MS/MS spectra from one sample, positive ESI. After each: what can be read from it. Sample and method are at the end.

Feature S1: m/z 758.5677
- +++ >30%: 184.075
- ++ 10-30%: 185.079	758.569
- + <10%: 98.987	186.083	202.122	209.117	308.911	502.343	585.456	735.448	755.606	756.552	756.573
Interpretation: C42H81NO8P+; most likely C42H80NO8P as [M+H]+. No structure assigned. A better scan would help confirm this. tR 3170 s.

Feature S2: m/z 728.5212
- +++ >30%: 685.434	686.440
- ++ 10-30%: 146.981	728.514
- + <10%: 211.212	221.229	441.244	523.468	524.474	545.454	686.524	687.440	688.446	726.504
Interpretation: Tentative composition C38H76NNaO8P+. This spectrum alone may not be enough to confirm it. Much of the strong signal is not assigned to this ion. tR 3261 s.

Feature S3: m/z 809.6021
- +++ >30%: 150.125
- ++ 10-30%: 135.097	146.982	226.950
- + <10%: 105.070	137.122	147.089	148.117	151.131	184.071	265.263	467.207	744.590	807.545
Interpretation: Tentative composition C42H86N2O10P+. Much of the strong signal is not assigned to this ion. tR 3266 s.

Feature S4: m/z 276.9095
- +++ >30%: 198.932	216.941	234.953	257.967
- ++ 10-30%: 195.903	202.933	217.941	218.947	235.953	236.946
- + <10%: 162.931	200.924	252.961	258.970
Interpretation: Likely inorganic or metal-containing ion. tR 3295 s.

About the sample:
Species: Homo sapiens
Acquired on: maXis
Study design: Metabolomics of human cystic fibrosis lung tissue samples analysed by mass spectrometry.
Clinical group: cystic fibrosis
Method: maXis instrument
Material: lung tissue
Study: CysticFibrosis LungTissue
